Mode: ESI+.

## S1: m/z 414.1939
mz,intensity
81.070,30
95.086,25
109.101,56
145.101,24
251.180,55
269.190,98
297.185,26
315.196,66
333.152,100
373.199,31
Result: Low-mass fragments fit 145.101 C11H13+, 109.101 C8H13+, 95.086 C7H11+, 81.070 C6H9+. Formula: undetermined. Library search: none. Eluted at 3.2 min.

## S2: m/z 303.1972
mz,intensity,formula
81.070,20,C6H9+
95.086,17,C7H11+
124.076,16,
147.117,19,C11H15+ (loss of C8H12O3)
180.102,100,
181.106,16,
239.180,24,C18H23+ (loss of CH2O2 + H2O)
257.190,56,C18H25O+ (loss of CH2O2)
285.185,22,C19H25O2+ (loss of H2O)
303.195,78,C19H27O3+ (precursor)
Result: Ion formula probably C19H27O3+. Possibly formed in the source. Confidence 0.84. Eluted at 3.1 min.

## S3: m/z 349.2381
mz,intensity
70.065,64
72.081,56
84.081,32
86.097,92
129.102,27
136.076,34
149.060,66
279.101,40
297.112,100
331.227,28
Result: Precursor loses H2O to 331.227. Low-mass fragments fit 86.097 C5H12N+, 84.081 C5H10N+, 72.081 C4H10N+, 70.065 C4H8N+. Formula: undetermined. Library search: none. Eluted at 2.2 min.

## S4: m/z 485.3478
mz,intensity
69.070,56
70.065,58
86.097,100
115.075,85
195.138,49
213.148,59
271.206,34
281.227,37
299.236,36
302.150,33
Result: Low-mass fragments fit 86.097 C5H12N+, 70.065 C4H8N+, 69.070 C5H9+. Formula: undetermined. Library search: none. Eluted at 2.8 min.

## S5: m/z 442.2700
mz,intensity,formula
70.065,33,C4H8N+
72.081,63,C4H10N+
84.081,14,C5H10N+
86.097,49,C5H12N+
107.049,13,C7H7O+
205.134,15,C12H17N2O+
206.118,100,C12H16NO2+
207.121,13,
229.155,12,C11H21N2O3+
442.270,54,C25H36N3O4+ (precursor)
Result: C25H36N3O4+; most likely C25H35N3O4 as [M+H]+. No structure assigned. Likely class: Phenols. Confidence 0.85. Eluted at 2.3 min.
Ranked candidates for C25H35N3O4 [M+H]+: NCCCCN(CCCNC(=O)CCc1ccc(O)cc1)C(=O)CCc1ccc(O)cc1 (in silico): 9%; O=C(CCc1ccc(O)cc1)NCCCCNCCCNC(=O)CCc1ccc(O)cc1 (in silico): 5%; something else: 86%

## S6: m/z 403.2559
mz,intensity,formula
70.065,23,C4H8N+
72.081,15,C4H10N+
74.060,16,C3H8NO+
86.097,100,C5H12N+
129.102,14,C6H13N2O+
132.102,18,C6H14NO2+
143.118,21,C7H15N2O+
157.134,18,C8H17N2O+
173.129,18,C8H17N2O2+
196.097,19,C10H14NO3+
Result: C18H35N4O6+; most likely C18H34N4O6 as [M+H]+. No structure assigned. This scan alone may not settle the call. Confidence 0.89. Eluted at 2.3 min.

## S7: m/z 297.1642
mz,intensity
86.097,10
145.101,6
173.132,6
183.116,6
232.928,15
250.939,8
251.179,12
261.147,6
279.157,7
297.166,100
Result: Low-mass fragments fit 173.132 C13H17+, 145.101 C11H13+, 86.097 C5H12N+. Formula: undetermined. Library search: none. Eluted at 2.7 min.

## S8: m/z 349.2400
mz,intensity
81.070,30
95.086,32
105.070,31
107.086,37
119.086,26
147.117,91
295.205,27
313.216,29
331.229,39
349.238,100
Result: Precursor loses H2O to 331.229. Low-mass fragments fit 147.117 C11H15+, 119.086 C9H11+, 107.086 C8H11+, 105.070 C8H9+, 95.086 C7H11+, 81.070 C6H9+. Formula: undetermined. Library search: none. Eluted at 2.8 min.

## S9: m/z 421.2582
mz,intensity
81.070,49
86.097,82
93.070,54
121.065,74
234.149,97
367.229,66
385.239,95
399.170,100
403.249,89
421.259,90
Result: Precursor loses H2O to 403.249, 2 H2O to 385.239, 3 H2O to 367.229. Low-mass fragments fit 93.070 C7H9+, 86.097 C5H12N+, 81.070 C6H9+. Formula: undetermined. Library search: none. Eluted at 3.1 min.

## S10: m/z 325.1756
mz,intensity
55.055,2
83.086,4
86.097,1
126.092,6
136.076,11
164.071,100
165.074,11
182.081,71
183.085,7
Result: Ion formula probably C19H26NaO3+. This ion alone may not settle the call. Some main peaks are unassigned, so the spectrum may be mixed. Eluted at 2.6 min.

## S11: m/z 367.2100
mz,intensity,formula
105.070,16,C8H9+
147.117,21,C11H15+
187.112,14,C13H15O+ (loss of C7H16O5)
267.174,21,C19H23O+ (loss of CH8O5)
269.190,20,C19H25O+ (loss of CH6O5)
285.185,26,C19H25O2+ (loss of CH6O4)
313.215,17,
331.226,27,
349.237,20,
367.209,100,C20H31O6+ (precursor)
Result: C20H31O6+; most likely C20H30O6 as [M+H]+. No structure assigned. This scan alone may not settle the call. Confidence 0.78. Eluted at 3.0 min.

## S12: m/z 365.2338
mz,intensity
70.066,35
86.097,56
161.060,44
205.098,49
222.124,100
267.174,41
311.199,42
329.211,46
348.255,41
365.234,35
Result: Low-mass fragments fit 86.097 C5H12N+, 70.066 C4H8N+. Formula: undetermined. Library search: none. Eluted at 2.7 min.

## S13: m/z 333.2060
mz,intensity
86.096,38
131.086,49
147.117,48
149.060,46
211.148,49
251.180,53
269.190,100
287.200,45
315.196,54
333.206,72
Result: Precursor loses H2O to 315.196, CH2O2 to 287.200, CH2O2 + H2O to 269.190. Low-mass fragments fit 147.117 C11H15+, 131.086 C10H11+, 86.096 C5H12N+. Formula: undetermined. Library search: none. Eluted at 2.7 min.

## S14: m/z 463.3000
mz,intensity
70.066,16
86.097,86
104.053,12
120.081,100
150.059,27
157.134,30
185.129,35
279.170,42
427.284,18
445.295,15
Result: Low-mass fragments fit 120.081 C8H10N+, 86.097 C5H12N+, 70.066 C4H8N+. Formula candidates: C26H43N2O3S+ (87% of fragment height). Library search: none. Eluted at 3.0 min.

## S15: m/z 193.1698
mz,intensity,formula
59.050,8,
71.086,16,C5H11+ (loss of C7H10N2)
123.092,85,C7H11N2+ (loss of C5H10)
124.095,7,
133.101,11,C10H13+ (loss of C2H8N2)
135.044,11,
146.060,12,
147.117,6,C11H15+ (loss of CH6N2)
170.973,6,
193.170,100,C12H21N2+ (precursor)
Result: Ion formula probably C12H21N2+. Confidence 0.88. Eluted at 2.1 min.

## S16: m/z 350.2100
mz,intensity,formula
86.097,100,C5H12N+
120.081,64,C8H10N+
147.117,14,C11H15+
157.134,73,C8H17N2O+ (loss of C10H11NO3)
166.086,16,C9H12NO2+ (loss of C9H16N2O2)
185.129,24,C9H17N2O2+ (loss of C9H11NO2)
191.119,18,C11H15N2O+ (loss of C7H13NO3)
219.114,13,C12H15N2O2+ (loss of C6H13NO2)
269.189,17,C17H23N3+•
287.200,12,C17H25N3O+•
Result: C18H28N3O4+; most likely C18H27N3O4 as [M+H]+. No structure assigned. Likely class: Polypeptides. Confidence 0.96. Eluted at 2.6 min.
Ranked candidates for C18H27N3O4 [M+H]+: Ala-Ile-Phe, CCC(C)C(NC(=O)C(C)N)C(=O)NC(Cc1ccccc1)C(=O)O: 8%; Leu-Ala-Phe, CC(C)CC(N)C(=O)NC(C)C(=O)NC(Cc1ccccc1)C(=O)O: 5%; something else: 87%

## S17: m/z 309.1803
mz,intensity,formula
55.055,14,C4H7+
83.086,37,C6H11+
126.091,100,C7H12NO+ (loss of C9H13NO3)
127.095,8,
138.092,4,
166.086,39,C9H12NO2+ (loss of C7H13NO2)
167.090,5,
184.097,6,C9H14NO3+ (loss of C7H11NO)
291.170,59,C16H23N2O3+ (loss of H2O)
292.173,12,
Result: Ion formula probably C16H25N2O4+. This spectrum alone may not be enough to confirm it. Confidence 0.61. Eluted at 2.8 min.

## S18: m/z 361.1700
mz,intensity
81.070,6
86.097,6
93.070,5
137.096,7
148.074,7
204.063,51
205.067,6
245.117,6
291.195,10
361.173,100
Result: Low-mass fragments fit 93.070 C7H9+, 86.097 C5H12N+, 81.070 C6H9+. Formula candidates: C18H25N4O2S+ (87% of fragment height). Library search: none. Eluted at 2.9 min.

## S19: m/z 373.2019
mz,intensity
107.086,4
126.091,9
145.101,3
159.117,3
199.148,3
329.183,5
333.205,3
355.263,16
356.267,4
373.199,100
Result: Low-mass fragments fit 159.117 C12H15+, 145.101 C11H13+, 107.086 C8H11+. Formula: undetermined. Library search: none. Eluted at 3.2 min.

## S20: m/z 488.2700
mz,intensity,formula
70.065,51,C4H8N+
72.081,23,C4H10N+
84.081,10,C5H10N+
86.097,100,C5H12N+
110.071,12,C5H8N3+
129.102,11,C6H13N2O+
136.076,14,C8H10NO+
173.056,14,C6H9N2O4+
229.155,24,C11H21N2O3+
244.093,27,C9H14N3O5+
Result: Ion formula probably C21H38N5O8+. Confidence 0.61. Eluted at 2.3 min.

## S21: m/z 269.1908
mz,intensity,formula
105.070,20,C8H9+ (loss of C11H16O)
109.101,30,C8H13+ (loss of C11H12O)
119.086,19,C9H11+ (loss of C10H14O)
131.086,19,C10H11+ (loss of C9H14O)
133.101,56,C10H13+ (loss of C9H12O)
147.117,27,C11H15+ (loss of C8H10O)
165.073,54,
196.043,28,
225.095,100,
269.190,28,C19H25O+ (precursor)
Result: Ion formula C19H25O+; adduct and structure open. This scan alone may not settle the call. Confidence 0.94. Eluted at 3.2 min.

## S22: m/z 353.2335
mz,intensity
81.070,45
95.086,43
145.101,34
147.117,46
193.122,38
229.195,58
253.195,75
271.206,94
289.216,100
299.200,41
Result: Low-mass fragments fit 147.117 C11H15+, 145.101 C11H13+, 95.086 C7H11+, 81.070 C6H9+. Formula candidates: C21H29N4O+ (87% of fragment height). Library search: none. Eluted at 2.7 min.

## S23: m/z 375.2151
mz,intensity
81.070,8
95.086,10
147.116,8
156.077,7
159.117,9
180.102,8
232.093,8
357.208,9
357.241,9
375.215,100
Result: Low-mass fragments fit 159.117 C12H15+, 147.116 C11H15+, 95.086 C7H11+, 81.070 C6H9+. Formula: undetermined. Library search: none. Eluted at 3.2 min.

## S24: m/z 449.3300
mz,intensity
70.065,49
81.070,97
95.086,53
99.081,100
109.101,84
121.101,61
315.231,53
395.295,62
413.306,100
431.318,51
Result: Precursor loses H2O to 431.318. Low-mass fragments fit 121.101 C9H13+, 109.101 C8H13+, 95.086 C7H11+, 81.070 C6H9+, 70.065 C4H8N+. Formula: undetermined. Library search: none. Eluted at 3.1 min.

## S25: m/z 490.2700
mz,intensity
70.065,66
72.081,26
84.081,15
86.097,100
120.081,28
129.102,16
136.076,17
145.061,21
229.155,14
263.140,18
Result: Low-mass fragments fit 145.061 C5H9N2O3+, 120.081 C8H10N+, 86.097 C5H12N+, 84.081 C5H10N+, 72.081 C4H10N+, 70.065 C4H8N+. Formula: undetermined. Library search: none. Eluted at 2.5 min.

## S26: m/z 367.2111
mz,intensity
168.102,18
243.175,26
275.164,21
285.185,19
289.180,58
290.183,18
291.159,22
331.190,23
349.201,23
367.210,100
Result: Precursor loses H2O to 349.201, 2 H2O to 331.190. Formula: undetermined. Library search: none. Eluted at 2.8 min.

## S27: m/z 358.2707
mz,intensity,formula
69.070,2,
70.066,2,
86.097,100,C5H12N+
87.100,5,
132.102,1,
199.181,47,C11H23N2O+ (loss of C7H13NO3)
200.184,5,
227.176,18,C12H23N2O2+ (loss of C6H13NO2)
228.179,2,
245.186,5,C12H25N2O3+ (loss of C6H11NO)
Result: C18H36N3O4+; most likely C18H35N3O4 as [M+H]+. No structure assigned. Confidence 0.99. Eluted at 2.6 min.
Ranked candidates for C18H35N3O4 [M+H]+: Leu-leu-leu, CC(C)CC(N)C(=O)NC(CC(C)C)C(=O)NC(CC(C)C)C(=O)O: 15%; Ile-Ile-Ile, CCC(C)C(N)C(=O)NC(C(=O)NC(C(=O)O)C(C)CC)C(C)CC: 4%; something else: 81%

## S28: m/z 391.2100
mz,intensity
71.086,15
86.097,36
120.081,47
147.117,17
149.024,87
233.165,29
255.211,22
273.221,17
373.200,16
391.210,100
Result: Precursor loses H2O to 373.200. Low-mass fragments fit 147.117 C11H15+, 120.081 C8H10N+, 86.097 C5H12N+, 71.086 C5H11+. Formula: undetermined. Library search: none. Eluted at 3.0 min.

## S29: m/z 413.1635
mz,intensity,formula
209.133,11,C16H17+
251.179,18,C19H23+ (loss of CH6O7S)
267.174,65,C19H23O+ (loss of CH6O6S)
268.178,14,
269.190,26,C19H25O+ (loss of CH4O6S)
315.195,100,C20H27O3+ (loss of H2O4S)
316.199,22,
349.147,19,C19H25O4S+ (loss of CH2O2 + H2O)
367.158,20,C19H27O5S+ (loss of CH2O2)
395.153,14,C20H27O6S+ (loss of H2O)
Result: Ion formula probably C20H29O7S+. Confidence 0.76. Eluted at 3.0 min.

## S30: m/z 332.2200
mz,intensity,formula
86.097,37,C5H12N+
87.055,7,C3H7N2O+
123.044,14,C7H7O2+
149.060,31,C9H9O2+ (loss of C6H21N3O3)
173.129,100,C8H17N2O2+ (loss of C7H13NO3)
174.132,8,
187.075,11,
201.123,22,C9H17N2O3+ (loss of C6H13NO2)
279.101,16,
297.112,26,
Result: Tentatively Ser-Ile-Ile, CCC(C)C(NC(=O)C(NC(=O)C(N)CO)C(C)CC)C(=O)O or a related isomer (C15H29N3O5, [M+H]+). Likely class: Carboxylic acids and derivatives. Confidence 0.51. Eluted at 2.2 min.
Ranked candidates for C15H29N3O5 [M+H]+: Ser-Ile-Ile, CCC(C)C(NC(=O)C(NC(=O)C(N)CO)C(C)CC)C(=O)O: 9%; Ser-Leu-Leu, CC(C)CC(NC(=O)C(CC(C)C)NC(=O)C(N)CO)C(=O)O: 4%; Ser-Ile-Leu, CCC(C)C(NC(=O)C(N)CO)C(=O)NC(CC(C)C)C(=O)O: 3%; something else: 84%

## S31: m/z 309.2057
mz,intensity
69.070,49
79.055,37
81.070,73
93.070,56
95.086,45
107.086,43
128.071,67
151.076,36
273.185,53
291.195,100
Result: Precursor loses H2O to 291.195, 2 H2O to 273.185. Low-mass fragments fit 107.086 C8H11+, 95.086 C7H11+, 93.070 C7H9+, 81.070 C6H9+, 79.055 C6H7+, 69.070 C5H9+. Formula: undetermined. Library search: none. Eluted at 3.0 min.

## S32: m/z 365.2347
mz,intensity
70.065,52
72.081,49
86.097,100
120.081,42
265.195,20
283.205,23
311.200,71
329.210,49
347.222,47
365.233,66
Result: Formula candidates: C22H29N4O+ (86% of fragment height). If right, neutral C22H28N4O, [M+H]+. Under C22H29N4O+: main product ions: 347.222 C22H27N4+, 283.205 C20H27O+, 265.195 C20H25+, 120.081 C8H10N+, 86.097 C5H12N+, 72.081 C4H10N+, 70.065 C4H8N+. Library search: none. Eluted at 2.3 min.

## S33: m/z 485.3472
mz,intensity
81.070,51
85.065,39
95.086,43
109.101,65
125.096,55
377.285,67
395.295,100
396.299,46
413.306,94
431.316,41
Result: Precursor loses 3 H2O to 431.316. Low-mass fragments fit 109.101 C8H13+, 95.086 C7H11+, 81.070 C6H9+. Formula: undetermined. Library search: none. Eluted at 3.2 min.

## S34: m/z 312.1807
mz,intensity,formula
199.112,15,C14H15O+ (loss of C2H11NO4)
213.128,13,C15H17O+ (loss of CH9NO4)
241.123,15,C16H17O2+ (loss of H9NO3)
247.132,21,C15H19O3+ (loss of CH7NO2)
249.091,11,
259.133,100,C16H19O3+ (loss of 2 H2O + NH3)
260.136,17,
267.174,9,
277.143,77,C16H21O4+ (loss of H2O + NH3)
278.147,15,
Result: Ion formula probably C16H26NO5+. Confidence 0.54. Eluted at 2.8 min.

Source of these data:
Source: Rattus norvegicus
Mass spectrometer: Q Exactive
Sample: material: feces
Data set: ONR RatStudy
Repository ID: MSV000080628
